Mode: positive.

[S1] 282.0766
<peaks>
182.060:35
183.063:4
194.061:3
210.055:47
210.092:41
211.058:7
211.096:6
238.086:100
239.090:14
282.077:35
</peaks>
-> Ion formula probably C16H12NO4+. Confidence 0.66. Retention 0.3 min.
Peaks: 182.060 = C12H8NO+; 210.055 = C13H8NO2+ loss of C3H4O2; 210.092 = C14H12NO+ loss of C2O3; 238.086 = C15H12NO2+ loss of CO2; 282.077 = C16H12NO4+ precursor

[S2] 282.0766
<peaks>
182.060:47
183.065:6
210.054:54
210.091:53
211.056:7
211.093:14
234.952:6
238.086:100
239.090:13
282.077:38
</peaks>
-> Ion C16H12NO4+, likely [M+H]+ of C16H11NO4; structure open. Confidence 0.79. Retention 0.3 min.
Peaks: 182.060 = C12H8NO+; 210.054 = C13H8NO2+ loss of C3H4O2; 210.091 = C14H12NO+ loss of C2O3; 238.086 = C15H12NO2+ loss of CO2; 282.077 = C16H12NO4+ precursor

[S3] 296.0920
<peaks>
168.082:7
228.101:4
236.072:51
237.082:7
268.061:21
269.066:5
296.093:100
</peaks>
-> Ion formula probably C17H14NO4+. This scan alone may not settle the call. Confidence 0.78. Retention 1.0 min.
Possible structures for C17H13NO4 [M+H]+ (probability): 3-(1,3-dioxoisoindol-2-yl)-3-phenylpropanoic acid, O=C(O)CC(c1ccccc1)N1C(=O)c2ccccc2C1=O (0.08); methyl 2-[3-(1,3-dioxoisoindol-2-yl)phenyl]acetate, COC(=O)Cc1cccc(N2C(=O)c3ccccc3C2=O)c1 (0.04); none of these (0.88)
Peaks: 168.082 = C12H10N+; 236.072 = C15H10NO2+ loss of C2H4O2; 268.061 = C15H10NO4+ loss of C2H4; 296.093 = C17H14NO4+ precursor

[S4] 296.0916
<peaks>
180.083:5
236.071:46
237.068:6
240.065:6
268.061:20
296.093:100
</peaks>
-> Ion C17H14NO4+, likely [M+H]+ of C17H13NO4; structure open. Confidence 0.72. Retention 1.0 min.
Possible structures for C17H13NO4 [M+H]+ (probability): 3-(1,3-dioxoisoindol-2-yl)-3-phenylpropanoic acid, O=C(O)CC(c1ccccc1)N1C(=O)c2ccccc2C1=O (0.11); methyl 2-[3-(1,3-dioxoisoindol-2-yl)phenyl]acetate, COC(=O)Cc1cccc(N2C(=O)c3ccccc3C2=O)c1 (0.05); methyl 2-[4-(1,3-dioxoisoindol-2-yl)phenyl]acetate, COC(=O)Cc1ccc(N2C(=O)c3ccccc3C2=O)cc1 (0.03); none of these (0.81)
Peaks: 236.071 = C15H10NO2+ loss of C2H4O2; 240.065 = C14H10NO3+ loss of C3H4O; 268.061 = C15H10NO4+ loss of C2H4; 296.093 = C17H14NO4+ precursor

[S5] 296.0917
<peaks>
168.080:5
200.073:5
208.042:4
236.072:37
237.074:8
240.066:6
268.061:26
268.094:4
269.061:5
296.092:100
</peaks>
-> Ion formula probably C17H14NO4+. Confidence 0.70. Retention 1.1 min.
Peaks: 168.080 = C12H10N+; 200.073 = C12H10NO2+ loss of C5H4O2; 236.072 = C15H10NO2+ loss of C2H4O2; 240.066 = C14H10NO3+ loss of C3H4O; 268.061 = C15H10NO4+ loss of C2H4; 268.094 = C16H14NO3+ loss of CO; 296.092 = C17H14NO4+ precursor

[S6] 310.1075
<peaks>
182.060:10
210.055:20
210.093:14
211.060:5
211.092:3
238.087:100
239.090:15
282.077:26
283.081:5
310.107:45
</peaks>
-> Ion formula probably C18H16NO4+. Confidence 0.58. Retention 2.4 min.
Peaks: 182.060 = C12H8NO+; 210.055 = C13H8NO2+; 210.093 = C14H12NO+; 238.087 = C15H12NO2+ loss of C3H4O2; 282.077 = C16H12NO4+ loss of C2H4; 310.107 = C18H16NO4+ precursor

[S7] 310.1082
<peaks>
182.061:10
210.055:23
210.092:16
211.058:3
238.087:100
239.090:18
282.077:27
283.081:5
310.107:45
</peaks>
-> Ion formula probably C18H16NO4+. Confidence 0.58. Retention 2.4 min.
Peaks: 182.061 = C12H8NO+; 210.055 = C13H8NO2+; 210.092 = C14H12NO+; 238.087 = C15H12NO2+ loss of C3H4O2; 282.077 = C16H12NO4+ loss of C2H4; 310.107 = C18H16NO4+ precursor

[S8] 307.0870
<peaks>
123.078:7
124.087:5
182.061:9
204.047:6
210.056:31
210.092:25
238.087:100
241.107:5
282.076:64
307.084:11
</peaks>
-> Reads as metal adduct ion. Confidence 0.63. Retention 2.6 min.

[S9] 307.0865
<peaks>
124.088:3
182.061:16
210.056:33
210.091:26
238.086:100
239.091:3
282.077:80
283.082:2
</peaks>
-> Reads as metal adduct ion. Confidence 0.63. Retention 2.6 min.

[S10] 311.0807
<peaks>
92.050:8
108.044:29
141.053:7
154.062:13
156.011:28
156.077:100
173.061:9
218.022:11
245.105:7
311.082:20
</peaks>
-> Likely Sulfadimethoxine, COc1cc(NS(=O)(=O)c2ccc(N)cc2)nc(OC)n1 (C12H14N4O4S, [M+H]+). Likely class: Benzene and substituted derivatives. Confidence 0.78. Retention 3.7 min.
Possible structures for C12H14N4O4S [M+H]+ (probability): Sulfadimethoxine, COc1cc(NS(=O)(=O)c2ccc(N)cc2)nc(OC)n1 (0.78); sulphamoprine, COc1cc(OC)nc(NS(=O)(=O)c2ccc(N)cc2)n1 (0.09); Sulfadoxine, COc1ncnc(NS(=O)(=O)c2ccc(N)cc2)c1OC (0.05); none of these (0.08)
Peaks: 92.050 = C6H6N+; 108.044 = C6H6NO+; 156.011 = C6H6NO2S+; 156.077 = C6H10N3O2+; 218.022 = C6H8N3O4S+ loss of C6H7N; 245.105 = C12H13N4O2+ loss of H2O2S; 311.082 = C12H15N4O4S+ precursor

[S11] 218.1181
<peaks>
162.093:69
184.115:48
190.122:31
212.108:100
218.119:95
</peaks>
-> Ion formula probably C13H16NO2+. Much of the strong signal is not assigned to this ion. Retention 5.4 min.

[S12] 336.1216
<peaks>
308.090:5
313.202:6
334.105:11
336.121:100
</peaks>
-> The ion is C18H19NNaO4+. This scan alone may not settle the call. Retention 5.4 min.

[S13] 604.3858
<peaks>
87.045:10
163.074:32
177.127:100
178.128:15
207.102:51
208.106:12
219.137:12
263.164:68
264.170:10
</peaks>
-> Likely Cc1cc(CCC(=O)OCCOCCOCCOC(=O)CCc2cc(C)c(O)c(C(C)(C)C)c2)cc(C(C)(C)C)c1O (C34H50O8, [M+NH4]+). Likely class: Benzene and substituted derivatives. Confidence 0.85. Retention 7.1 min.
Possible structures for C34H50O8 [M+NH4]+ (probability): Cc1cc(CCC(=O)OCCOCCOCCOC(=O)CCc2cc(C)c(O)c(C(C)(C)C)c2)cc(C(C)(C)C)c1O (0.85); none of these (0.15)
Peaks: 87.045 = C4H7O2+; 163.074 = C10H11O2+; 177.127 = C12H17O+; 207.102 = C12H15O3+; 219.137 = C14H19O2+; 263.164 = C16H23O3+

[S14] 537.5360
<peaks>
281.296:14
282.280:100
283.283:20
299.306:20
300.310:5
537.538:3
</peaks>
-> Tentatively N-[2-(hexadecanoylamino)ethyl]hexadecanamide, CCCCCCCCCCCCCCCC(=O)NCCNC(=O)CCCCCCCCCCCCCCC or a related isomer (C34H68N2O2, [M+H]+). Likely class: Fatty Acyls. Confidence 0.68. Retention 9.7 min.
Possible structures for C34H68N2O2 [M+H]+ (probability): N-[2-(hexadecanoylamino)ethyl]hexadecanamide, CCCCCCCCCCCCCCCC(=O)NCCNC(=O)CCCCCCCCCCCCCCC (0.68); none of these (0.32)
Peaks: 281.296 = C18H37N2+; 282.280 = C18H36NO+; 299.306 = C18H39N2O+; 537.538 = C34H69N2O2+ precursor

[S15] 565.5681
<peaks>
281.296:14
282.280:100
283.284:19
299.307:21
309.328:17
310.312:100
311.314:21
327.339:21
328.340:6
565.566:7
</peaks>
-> Likely N-[2-(hexadecanoylamino)ethyl]octadecanamide, CCCCCCCCCCCCCCCCCC(=O)NCCNC(=O)CCCCCCCCCCCCCCC or a close isomer (C36H72N2O2, [M+H]+). Likely class: Fatty Acyls. Confidence 0.73. Retention 10.1 min.
Possible structures for C36H72N2O2 [M+H]+ (probability): N-[2-(hexadecanoylamino)ethyl]octadecanamide, CCCCCCCCCCCCCCCCCC(=O)NCCNC(=O)CCCCCCCCCCCCCCC (0.73); none of these (0.27)
Peaks: 281.296 = C18H37N2+; 282.280 = C18H36NO+; 299.307 = C18H39N2O+; 309.328 = C20H41N2+; 310.312 = C20H40NO+; 327.339 = C20H43N2O+; 565.566 = C36H73N2O2+ precursor

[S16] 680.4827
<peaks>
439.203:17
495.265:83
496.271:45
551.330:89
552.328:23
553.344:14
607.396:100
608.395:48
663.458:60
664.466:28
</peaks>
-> Ion formula probably C42H67NO4P+. Likely class: Organic phosphoric acids and derivatives. Confidence 0.86. Retention 10.5 min.
Peaks: 439.203 = C26H32O4P+; 495.265 = C30H40O4P+; 551.330 = C34H48O4P+; 552.328 = C33H47NO4P+; 553.344 = C34H50O4P+; 607.396 = C38H56O4P+ loss of C4H11N; 663.458 = C42H64O4P+ loss of NH3

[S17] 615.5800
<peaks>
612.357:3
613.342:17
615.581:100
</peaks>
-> The ion is C38H76N2NaO2+. This ion alone may not settle the call. Retention 10.6 min.

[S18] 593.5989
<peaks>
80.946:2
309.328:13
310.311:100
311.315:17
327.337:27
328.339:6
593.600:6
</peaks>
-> Likely CCCCCCCCCCCCCCCCCC(=O)NCCNC(=O)CCCCCCCCCCCCCCCCC or a close isomer (C38H76N2O2, [M+H]+). Likely class: Fatty Acyls. Confidence 0.75. Retention 10.6 min.
Possible structures for C38H76N2O2 [M+H]+ (probability): CCCCCCCCCCCCCCCCCC(=O)NCCNC(=O)CCCCCCCCCCCCCCCCC (0.75); none of these (0.25)
Peaks: 309.328 = C20H41N2+; 310.311 = C20H40NO+; 327.337 = C20H43N2O+; 593.600 = C38H77N2O2+ precursor

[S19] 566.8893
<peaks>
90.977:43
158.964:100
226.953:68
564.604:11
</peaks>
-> Reads as inorganic or metal-containing ion. Confidence 0.80. Retention 11.9 min.

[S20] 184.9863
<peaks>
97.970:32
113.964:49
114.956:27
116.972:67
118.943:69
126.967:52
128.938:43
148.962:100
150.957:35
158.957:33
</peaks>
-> Reads as inorganic or metal-containing ion. Confidence 0.80. Retention 12.3 min.

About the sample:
Mass spectrometer: impact
Run type: standard
Material: standard mix
Keywords: IBD, Biopsy, GNPS, metabolomics
MassIVE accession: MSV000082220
